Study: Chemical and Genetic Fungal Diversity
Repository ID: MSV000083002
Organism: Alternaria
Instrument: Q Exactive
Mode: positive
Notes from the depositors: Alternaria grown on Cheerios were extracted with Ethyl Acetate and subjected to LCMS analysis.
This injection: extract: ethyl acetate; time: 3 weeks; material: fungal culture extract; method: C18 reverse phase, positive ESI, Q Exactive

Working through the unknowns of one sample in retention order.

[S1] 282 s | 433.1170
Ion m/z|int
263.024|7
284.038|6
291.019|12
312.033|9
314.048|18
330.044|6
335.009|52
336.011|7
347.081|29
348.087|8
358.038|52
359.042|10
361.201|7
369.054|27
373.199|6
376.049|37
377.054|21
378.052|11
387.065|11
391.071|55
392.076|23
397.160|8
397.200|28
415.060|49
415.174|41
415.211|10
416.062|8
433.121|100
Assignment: Precursor loses C3H6 to 391.071, C4H8 to 377.054. Formula: undetermined. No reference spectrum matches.

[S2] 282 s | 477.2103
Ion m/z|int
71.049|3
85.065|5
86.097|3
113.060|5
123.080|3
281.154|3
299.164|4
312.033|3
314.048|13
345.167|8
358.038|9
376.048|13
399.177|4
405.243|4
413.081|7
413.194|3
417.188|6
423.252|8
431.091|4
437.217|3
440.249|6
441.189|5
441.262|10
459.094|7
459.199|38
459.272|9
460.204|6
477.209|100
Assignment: Precursor loses H2O to 459.199, 2 H2O to 441.189, C2H4O2 to 417.188, C5H8O4 to 345.167. Small ions: 123.080 C8H11O+, 113.060 C6H9O2+, 86.097 C5H12N+, 85.065 C5H9O+, 71.049 C4H7O+. Formula: undetermined. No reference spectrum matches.

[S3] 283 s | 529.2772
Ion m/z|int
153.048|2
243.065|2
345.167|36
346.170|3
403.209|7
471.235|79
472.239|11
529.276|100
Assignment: C28H42NaO8+; most likely C28H42O8 as [M+Na]+. No structure assigned. (p = 0.78).
Peak formulas, by exact mass: 529.276 = C28H42NaO8+ precursor; 471.235 = C25H36NaO7+ (loss of C3H6O); 403.209 = C21H32NaO6+ (loss of C7H10O2); 345.167 = C18H26NaO5+ (loss of C10H16O3)
